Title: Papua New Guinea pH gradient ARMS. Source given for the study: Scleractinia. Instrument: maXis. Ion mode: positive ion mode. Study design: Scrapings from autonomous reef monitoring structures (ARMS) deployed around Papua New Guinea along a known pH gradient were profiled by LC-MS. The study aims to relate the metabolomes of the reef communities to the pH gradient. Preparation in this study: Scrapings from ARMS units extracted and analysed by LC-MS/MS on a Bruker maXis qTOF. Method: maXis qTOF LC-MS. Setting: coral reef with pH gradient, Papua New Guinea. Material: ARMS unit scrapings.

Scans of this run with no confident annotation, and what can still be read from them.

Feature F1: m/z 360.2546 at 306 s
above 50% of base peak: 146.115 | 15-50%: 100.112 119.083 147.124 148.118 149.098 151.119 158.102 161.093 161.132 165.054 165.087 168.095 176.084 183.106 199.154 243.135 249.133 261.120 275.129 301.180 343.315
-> Tentative composition C22H34NO3+. This scan alone may not settle the call. Much of the strong signal is not assigned to this ion.

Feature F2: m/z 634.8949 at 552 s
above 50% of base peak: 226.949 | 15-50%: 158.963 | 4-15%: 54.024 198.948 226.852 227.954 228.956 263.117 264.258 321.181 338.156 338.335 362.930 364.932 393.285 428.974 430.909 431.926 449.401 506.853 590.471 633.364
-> Reads as inorganic or metal-containing ion. This scan alone may not settle the call.

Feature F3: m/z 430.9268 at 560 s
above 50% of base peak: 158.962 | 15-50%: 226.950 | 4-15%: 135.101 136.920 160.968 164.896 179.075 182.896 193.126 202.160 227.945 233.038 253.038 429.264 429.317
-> Reads as inorganic or metal-containing ion.

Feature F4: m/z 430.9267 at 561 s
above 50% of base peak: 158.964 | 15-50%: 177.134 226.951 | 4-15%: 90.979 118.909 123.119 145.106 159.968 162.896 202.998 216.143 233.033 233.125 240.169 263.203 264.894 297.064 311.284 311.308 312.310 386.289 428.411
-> Reads as inorganic or metal-containing ion. This scan alone may not settle the call.

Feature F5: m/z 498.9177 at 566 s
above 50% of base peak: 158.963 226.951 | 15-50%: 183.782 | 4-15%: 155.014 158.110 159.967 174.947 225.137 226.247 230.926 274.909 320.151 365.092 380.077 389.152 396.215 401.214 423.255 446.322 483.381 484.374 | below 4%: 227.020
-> Reads as inorganic or metal-containing ion. This scan alone may not settle the call.

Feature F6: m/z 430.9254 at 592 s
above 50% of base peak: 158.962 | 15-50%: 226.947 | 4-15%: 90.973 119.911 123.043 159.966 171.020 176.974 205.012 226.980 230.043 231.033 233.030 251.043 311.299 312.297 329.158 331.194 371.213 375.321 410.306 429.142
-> Reads as inorganic or metal-containing ion. This scan alone may not settle the call.

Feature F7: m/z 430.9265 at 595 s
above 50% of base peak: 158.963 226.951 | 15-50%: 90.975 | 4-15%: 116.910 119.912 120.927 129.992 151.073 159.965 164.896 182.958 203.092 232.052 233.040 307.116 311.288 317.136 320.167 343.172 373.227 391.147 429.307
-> Reads as inorganic or metal-containing ion.

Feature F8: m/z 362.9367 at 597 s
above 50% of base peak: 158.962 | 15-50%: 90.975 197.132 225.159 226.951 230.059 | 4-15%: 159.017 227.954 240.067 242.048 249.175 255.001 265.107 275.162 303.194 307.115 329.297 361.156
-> Reads as inorganic or metal-containing ion. This scan alone may not settle the call.

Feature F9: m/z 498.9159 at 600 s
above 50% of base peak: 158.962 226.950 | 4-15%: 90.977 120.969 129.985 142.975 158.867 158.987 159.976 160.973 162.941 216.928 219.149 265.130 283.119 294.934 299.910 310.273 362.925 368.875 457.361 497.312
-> Reads as inorganic or metal-containing ion.

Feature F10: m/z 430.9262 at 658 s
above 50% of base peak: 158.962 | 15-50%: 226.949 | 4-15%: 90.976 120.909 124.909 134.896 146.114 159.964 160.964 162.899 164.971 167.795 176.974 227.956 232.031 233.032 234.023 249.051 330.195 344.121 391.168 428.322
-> Reads as inorganic or metal-containing ion. This scan alone may not settle the call.

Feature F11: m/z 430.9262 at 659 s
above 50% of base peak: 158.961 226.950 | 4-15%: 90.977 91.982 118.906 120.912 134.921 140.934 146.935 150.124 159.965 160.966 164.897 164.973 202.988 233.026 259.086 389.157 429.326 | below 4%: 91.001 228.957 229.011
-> Reads as inorganic or metal-containing ion.

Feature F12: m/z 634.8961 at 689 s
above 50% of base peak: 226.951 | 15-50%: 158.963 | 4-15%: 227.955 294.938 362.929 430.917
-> Reads as inorganic or metal-containing ion.

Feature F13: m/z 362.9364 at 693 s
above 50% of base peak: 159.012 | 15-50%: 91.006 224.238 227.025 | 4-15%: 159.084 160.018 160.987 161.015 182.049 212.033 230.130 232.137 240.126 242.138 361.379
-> Reads as inorganic or metal-containing ion. This scan alone may not settle the call.

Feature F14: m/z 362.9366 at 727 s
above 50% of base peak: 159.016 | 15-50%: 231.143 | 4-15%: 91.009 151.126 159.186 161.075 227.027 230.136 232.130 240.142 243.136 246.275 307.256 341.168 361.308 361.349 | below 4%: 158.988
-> Reads as inorganic or metal-containing ion. This scan alone may not settle the call.

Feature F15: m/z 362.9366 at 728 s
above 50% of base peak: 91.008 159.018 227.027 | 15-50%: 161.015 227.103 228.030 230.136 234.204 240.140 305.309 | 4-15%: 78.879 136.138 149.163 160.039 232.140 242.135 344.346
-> Reads as inorganic or metal-containing ion. This scan alone may not settle the call.
